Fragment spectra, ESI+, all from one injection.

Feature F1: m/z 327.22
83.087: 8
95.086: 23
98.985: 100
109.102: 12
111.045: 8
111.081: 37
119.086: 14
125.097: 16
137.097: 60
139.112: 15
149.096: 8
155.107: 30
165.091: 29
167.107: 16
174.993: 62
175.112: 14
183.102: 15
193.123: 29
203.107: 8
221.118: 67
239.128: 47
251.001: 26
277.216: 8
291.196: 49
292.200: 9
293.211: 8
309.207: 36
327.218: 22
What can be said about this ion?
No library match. No formula scored well. Low-mass fragments fit 149.096 C10H13O+, 139.112 C9H15O+, 137.097 C9H13O+, 125.097 C8H13O+, 119.086 C9H11+, 111.081 C7H11O+, 111.045 C6H7O2+, 109.102 C8H13+, 95.086 C7H11+. It comes off at 1.8 min.

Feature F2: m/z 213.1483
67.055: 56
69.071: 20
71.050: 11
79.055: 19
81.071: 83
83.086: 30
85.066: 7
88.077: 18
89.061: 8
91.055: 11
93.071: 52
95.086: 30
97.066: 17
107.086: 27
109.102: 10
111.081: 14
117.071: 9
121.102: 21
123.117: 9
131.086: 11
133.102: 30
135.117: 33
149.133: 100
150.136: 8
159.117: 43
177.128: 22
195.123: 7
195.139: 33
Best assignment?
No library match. No formula scored well. Low-mass fragments fit 149.133 C11H17+, 135.117 C10H15+, 123.117 C9H15+, 121.102 C9H13+, 111.081 C7H11O+, 109.102 C8H13+, 107.086 C8H11+, 97.066 C6H9O+, 95.086 C7H11+, 93.071 C7H9+, 89.061 C4H9O2+, 85.066 C5H9O+, 79.055 C6H7+. It comes off at 1.8 min.

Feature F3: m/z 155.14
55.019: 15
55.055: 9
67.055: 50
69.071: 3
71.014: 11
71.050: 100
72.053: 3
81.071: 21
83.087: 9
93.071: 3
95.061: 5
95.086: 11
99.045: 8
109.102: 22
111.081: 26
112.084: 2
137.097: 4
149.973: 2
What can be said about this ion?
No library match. No formula scored well. It comes off at 1.9 min.

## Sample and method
Acquired on: Q Exactive
Preparation in this study: Chemical standards dissolved in methanol, 2 µl injection, positive mode MS/MS on Q Exactive.
This injection: run type: standard; extract: methanol; method: positive mode MS/MS, Q Exactive, 2 µl injection; material: chemical standards of root exudate compounds
Data set: Library of exudate compounds
